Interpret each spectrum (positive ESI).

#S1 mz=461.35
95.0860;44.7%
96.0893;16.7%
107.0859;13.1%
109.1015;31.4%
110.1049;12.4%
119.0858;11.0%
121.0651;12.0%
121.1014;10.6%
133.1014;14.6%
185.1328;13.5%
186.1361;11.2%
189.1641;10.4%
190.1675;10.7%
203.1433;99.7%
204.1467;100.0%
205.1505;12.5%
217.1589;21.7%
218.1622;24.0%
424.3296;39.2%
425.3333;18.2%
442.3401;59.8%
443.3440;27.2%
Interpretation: Low-mass fragments fit 119.0858 C9H11+, 109.1015 C8H13+, 107.0859 C8H11+, 95.0860 C7H11+. No confident formula. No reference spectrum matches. Retention 4.5 min.

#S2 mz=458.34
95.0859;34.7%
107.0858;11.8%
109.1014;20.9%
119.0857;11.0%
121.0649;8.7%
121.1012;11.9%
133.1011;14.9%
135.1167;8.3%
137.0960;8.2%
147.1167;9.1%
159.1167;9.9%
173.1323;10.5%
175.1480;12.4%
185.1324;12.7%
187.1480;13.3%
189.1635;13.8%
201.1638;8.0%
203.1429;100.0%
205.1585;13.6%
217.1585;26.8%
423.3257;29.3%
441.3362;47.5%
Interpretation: Low-mass fragments fit 173.1323 C13H17+, 119.0857 C9H11+, 109.1014 C8H13+, 107.0858 C8H11+, 95.0859 C7H11+. No confident formula. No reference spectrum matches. Retention 4.5 min.

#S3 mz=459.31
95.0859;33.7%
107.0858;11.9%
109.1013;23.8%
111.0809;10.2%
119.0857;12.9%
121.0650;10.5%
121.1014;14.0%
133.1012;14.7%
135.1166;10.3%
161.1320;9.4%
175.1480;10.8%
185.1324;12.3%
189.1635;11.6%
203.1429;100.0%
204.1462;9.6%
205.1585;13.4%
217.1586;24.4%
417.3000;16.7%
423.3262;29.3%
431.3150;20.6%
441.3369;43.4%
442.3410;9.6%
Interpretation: Low-mass fragments fit 161.1320 C12H17+, 119.0857 C9H11+, 111.0809 C7H11O+, 109.1013 C8H13+, 107.0858 C8H11+, 95.0859 C7H11+. No confident formula. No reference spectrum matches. Retention 4.5 min.

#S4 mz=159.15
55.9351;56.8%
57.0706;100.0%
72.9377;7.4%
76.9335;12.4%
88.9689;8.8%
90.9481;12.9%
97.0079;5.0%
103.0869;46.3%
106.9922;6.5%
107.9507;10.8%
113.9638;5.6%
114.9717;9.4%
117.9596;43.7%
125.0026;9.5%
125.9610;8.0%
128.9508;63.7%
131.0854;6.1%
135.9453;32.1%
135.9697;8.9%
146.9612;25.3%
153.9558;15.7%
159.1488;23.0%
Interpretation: Low-mass fragments fit 103.0869 C4H11N2O+, 57.0706 C4H9+. No confident formula. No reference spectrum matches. Retention 4.5 min.

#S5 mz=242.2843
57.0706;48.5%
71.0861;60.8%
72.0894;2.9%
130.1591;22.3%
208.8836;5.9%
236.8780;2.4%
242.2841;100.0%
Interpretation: Low-mass fragments fit 130.1591 C8H20N+, 71.0861 C5H11+, 57.0706 C4H9+. No confident formula. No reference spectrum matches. Retention 4.5 min.

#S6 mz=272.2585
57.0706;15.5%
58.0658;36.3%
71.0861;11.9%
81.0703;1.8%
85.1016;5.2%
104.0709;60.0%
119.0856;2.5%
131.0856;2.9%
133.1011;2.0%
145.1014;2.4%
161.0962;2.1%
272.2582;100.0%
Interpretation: Low-mass fragments fit 104.0709 C4H10NO2+, 85.1016 C6H13+, 71.0861 C5H11+, 58.0658 C3H8N+, 57.0706 C4H9+. No confident formula. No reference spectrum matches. Retention 4.5 min.

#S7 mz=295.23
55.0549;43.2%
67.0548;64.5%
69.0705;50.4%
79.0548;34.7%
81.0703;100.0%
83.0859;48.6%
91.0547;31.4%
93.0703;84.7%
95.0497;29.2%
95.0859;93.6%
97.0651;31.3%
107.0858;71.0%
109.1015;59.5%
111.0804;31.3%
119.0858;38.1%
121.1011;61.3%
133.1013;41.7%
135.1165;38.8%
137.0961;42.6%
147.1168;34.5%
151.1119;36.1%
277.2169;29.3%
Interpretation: Low-mass fragments fit 95.0859 C7H11+, 95.0497 C6H7O+, 93.0703 C7H9+, 91.0547 C7H7+, 83.0859 C6H11+, 81.0703 C6H9+, 79.0548 C6H7+, 69.0705 C5H9+, 67.0548 C5H7+, 55.0549 C4H7+. Possible markers: 91.0547 (benzyl or tropylium). No confident formula. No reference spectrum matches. Retention 4.6 min.

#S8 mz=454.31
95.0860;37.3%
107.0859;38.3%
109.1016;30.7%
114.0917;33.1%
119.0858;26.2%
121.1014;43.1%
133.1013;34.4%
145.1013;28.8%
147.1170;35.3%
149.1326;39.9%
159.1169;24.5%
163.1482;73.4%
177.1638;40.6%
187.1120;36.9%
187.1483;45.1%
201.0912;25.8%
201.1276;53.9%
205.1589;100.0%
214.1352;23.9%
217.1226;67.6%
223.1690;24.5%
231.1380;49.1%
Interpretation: Low-mass fragments fit 163.1482 C12H19+, 149.1326 C11H17+, 119.0858 C9H11+, 114.0917 C6H12NO+, 109.1016 C8H13+, 107.0859 C8H11+, 95.0860 C7H11+. No confident formula. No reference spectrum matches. Retention 4.6 min.

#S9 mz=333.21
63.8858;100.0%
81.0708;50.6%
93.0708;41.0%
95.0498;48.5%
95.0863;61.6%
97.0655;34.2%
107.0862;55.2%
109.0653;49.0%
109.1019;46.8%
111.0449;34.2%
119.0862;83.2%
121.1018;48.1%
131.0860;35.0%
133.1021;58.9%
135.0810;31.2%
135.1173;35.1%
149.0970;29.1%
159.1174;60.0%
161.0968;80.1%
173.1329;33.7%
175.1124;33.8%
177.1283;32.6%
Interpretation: Low-mass fragments fit 173.1329 C13H17+, 131.0860 C10H11+, 119.0862 C9H11+, 111.0449 C6H7O2+, 109.1019 C8H13+, 109.0653 C7H9O+, 107.0862 C8H11+, 97.0655 C6H9O+, 95.0863 C7H11+, 95.0498 C6H7O+, 93.0708 C7H9+, 81.0708 C6H9+. No confident formula. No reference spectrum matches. Retention 4.6 min.

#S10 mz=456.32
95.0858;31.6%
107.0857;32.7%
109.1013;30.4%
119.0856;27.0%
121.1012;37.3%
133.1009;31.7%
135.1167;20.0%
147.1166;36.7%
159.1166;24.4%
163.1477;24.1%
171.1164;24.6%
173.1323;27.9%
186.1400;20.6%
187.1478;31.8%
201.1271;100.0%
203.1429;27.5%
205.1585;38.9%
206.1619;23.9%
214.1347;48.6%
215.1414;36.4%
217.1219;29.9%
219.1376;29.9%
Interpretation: Ion formula C29H43O4+; adduct and structure open. What was isolated is the M+1 isotope of that ion. Retention 4.6 min.

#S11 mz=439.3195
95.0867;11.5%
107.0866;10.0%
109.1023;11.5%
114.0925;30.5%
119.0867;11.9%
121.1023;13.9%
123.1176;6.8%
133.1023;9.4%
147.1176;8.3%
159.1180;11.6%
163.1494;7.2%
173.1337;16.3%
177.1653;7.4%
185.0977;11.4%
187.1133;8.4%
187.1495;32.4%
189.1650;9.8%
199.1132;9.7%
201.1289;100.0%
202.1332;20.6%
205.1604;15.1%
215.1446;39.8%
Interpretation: Low-mass fragments fit 173.1337 C13H17+, 163.1494 C12H19+, 119.0867 C9H11+, 114.0925 C6H12NO+, 109.1023 C8H13+, 107.0866 C8H11+. No confident formula. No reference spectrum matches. Retention 4.6 min.

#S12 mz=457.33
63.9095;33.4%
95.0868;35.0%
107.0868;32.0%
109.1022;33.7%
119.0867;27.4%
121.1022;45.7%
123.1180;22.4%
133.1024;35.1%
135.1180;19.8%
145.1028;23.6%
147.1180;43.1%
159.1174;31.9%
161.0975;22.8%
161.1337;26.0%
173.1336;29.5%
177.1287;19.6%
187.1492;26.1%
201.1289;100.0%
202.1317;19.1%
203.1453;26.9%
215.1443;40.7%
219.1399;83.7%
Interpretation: Low-mass fragments fit 173.1336 C13H17+, 161.1337 C12H17+, 119.0867 C9H11+, 109.1022 C8H13+. No confident formula. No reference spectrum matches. Retention 4.6 min.

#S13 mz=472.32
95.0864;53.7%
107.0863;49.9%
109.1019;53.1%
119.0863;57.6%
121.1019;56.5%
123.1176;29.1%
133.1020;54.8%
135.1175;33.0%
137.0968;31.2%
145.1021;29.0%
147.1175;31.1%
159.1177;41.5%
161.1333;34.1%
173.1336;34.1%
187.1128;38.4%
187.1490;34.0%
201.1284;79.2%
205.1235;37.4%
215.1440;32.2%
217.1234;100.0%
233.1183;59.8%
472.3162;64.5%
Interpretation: Low-mass fragments fit 173.1336 C13H17+, 161.1333 C12H17+, 137.0968 C9H13O+, 119.0863 C9H11+, 109.1019 C8H13+, 107.0863 C8H11+, 95.0864 C7H11+. No confident formula. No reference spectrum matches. Retention 4.6 min.

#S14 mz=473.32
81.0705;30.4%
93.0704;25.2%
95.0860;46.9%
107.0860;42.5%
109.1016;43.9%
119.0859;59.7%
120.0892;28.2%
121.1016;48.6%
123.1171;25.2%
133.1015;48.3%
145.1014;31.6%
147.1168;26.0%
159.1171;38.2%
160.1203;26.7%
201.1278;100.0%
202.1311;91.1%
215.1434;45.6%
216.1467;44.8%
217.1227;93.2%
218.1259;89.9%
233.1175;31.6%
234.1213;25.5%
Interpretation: Low-mass fragments fit 119.0859 C9H11+, 109.1016 C8H13+, 107.0860 C8H11+, 95.0860 C7H11+, 93.0704 C7H9+, 81.0705 C6H9+. No confident formula. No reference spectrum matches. Retention 4.6 min.

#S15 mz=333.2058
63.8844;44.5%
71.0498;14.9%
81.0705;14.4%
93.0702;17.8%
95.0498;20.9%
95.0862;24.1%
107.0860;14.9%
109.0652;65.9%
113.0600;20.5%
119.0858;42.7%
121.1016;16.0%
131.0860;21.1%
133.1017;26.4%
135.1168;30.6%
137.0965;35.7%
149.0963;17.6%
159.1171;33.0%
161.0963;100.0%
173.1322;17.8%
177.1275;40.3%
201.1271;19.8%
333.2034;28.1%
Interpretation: Low-mass fragments fit 173.1322 C13H17+, 137.0965 C9H13O+, 131.0860 C10H11+, 119.0858 C9H11+, 109.0652 C7H9O+, 107.0860 C8H11+, 95.0862 C7H11+, 95.0498 C6H7O+, 93.0702 C7H9+, 81.0705 C6H9+, 71.0498 C4H7O+. No confident formula. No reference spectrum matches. Retention 4.6 min.

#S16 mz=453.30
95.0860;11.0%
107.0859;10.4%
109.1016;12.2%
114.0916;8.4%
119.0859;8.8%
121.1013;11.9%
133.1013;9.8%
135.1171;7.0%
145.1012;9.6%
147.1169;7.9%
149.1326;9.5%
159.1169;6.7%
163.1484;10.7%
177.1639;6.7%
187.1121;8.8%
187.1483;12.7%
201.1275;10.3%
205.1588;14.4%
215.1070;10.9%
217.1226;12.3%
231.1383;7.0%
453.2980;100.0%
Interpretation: Low-mass fragments fit 163.1484 C12H19+, 149.1326 C11H17+, 119.0859 C9H11+, 109.1016 C8H13+, 107.0859 C8H11+, 95.0860 C7H11+. No confident formula. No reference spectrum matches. Retention 4.6 min.

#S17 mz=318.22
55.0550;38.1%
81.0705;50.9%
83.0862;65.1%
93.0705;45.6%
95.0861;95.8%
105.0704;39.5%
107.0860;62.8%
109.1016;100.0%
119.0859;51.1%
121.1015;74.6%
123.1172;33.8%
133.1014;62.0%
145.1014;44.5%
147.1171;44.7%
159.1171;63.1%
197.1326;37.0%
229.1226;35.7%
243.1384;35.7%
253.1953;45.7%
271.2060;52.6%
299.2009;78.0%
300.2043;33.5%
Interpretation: Low-mass fragments fit 119.0859 C9H11+, 109.1016 C8H13+, 107.0860 C8H11+, 105.0704 C8H9+, 95.0861 C7H11+, 93.0705 C7H9+, 83.0862 C6H11+, 81.0705 C6H9+, 55.0550 C4H7+. No confident formula. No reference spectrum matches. Retention 4.7 min.

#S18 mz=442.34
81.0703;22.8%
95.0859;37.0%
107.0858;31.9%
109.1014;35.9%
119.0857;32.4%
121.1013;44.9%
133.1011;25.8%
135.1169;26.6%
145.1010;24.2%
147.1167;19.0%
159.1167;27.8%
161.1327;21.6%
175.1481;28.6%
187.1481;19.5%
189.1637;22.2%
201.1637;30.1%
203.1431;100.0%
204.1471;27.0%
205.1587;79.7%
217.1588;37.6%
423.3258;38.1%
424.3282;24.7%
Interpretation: Ion C29H45O3+, likely [M+H]+ of C29H44O3; structure open. What was isolated is the M+1 isotope of that ion. Retention 4.7 min.

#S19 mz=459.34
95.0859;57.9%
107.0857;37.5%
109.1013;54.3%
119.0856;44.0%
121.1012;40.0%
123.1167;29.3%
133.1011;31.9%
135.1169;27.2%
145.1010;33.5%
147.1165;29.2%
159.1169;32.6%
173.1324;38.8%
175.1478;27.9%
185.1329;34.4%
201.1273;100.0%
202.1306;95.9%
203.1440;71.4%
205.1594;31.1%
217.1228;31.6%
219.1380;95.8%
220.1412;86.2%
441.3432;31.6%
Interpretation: Low-mass fragments fit 173.1324 C13H17+, 119.0856 C9H11+, 109.1013 C8H13+, 107.0857 C8H11+, 95.0859 C7H11+. No confident formula. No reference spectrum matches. Retention 4.7 min.

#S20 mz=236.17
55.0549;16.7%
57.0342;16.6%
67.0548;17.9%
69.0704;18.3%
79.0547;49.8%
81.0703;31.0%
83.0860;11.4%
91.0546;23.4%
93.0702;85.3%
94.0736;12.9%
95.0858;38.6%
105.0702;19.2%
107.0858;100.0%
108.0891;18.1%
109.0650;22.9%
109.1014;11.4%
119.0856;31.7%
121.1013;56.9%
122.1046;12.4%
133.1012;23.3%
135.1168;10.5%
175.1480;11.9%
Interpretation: No confident formula. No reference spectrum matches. Retention 4.7 min.

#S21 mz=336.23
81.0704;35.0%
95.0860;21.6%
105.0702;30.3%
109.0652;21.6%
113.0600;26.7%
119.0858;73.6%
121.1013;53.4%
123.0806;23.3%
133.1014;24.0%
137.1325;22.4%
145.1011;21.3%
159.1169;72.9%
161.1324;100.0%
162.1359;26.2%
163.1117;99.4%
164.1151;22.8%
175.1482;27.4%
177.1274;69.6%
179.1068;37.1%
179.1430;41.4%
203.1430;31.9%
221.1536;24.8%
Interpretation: Low-mass fragments fit 161.1324 C12H17+, 137.1325 C10H17+, 119.0858 C9H11+, 109.0652 C7H9O+, 105.0702 C8H9+, 95.0860 C7H11+, 81.0704 C6H9+. No confident formula. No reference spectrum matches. Retention 4.8 min.

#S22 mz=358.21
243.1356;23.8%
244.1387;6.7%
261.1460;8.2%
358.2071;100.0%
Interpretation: Best ion formula, uncertain: C22H29O4+. What was isolated is the M+1 isotope of that ion. Retention 4.8 min.

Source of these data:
Sample origin: Euphorbiaceae
Acquired on: Q-Exactive Plus
Preparation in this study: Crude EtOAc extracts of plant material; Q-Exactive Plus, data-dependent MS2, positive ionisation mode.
Setting: New Caledonia
Extract: ethyl acetate
Material: plant crude extract
Method: Q-Exactive Plus, ddMS2, positive mode
Study: New Caledonian Euphorbiaceae part1
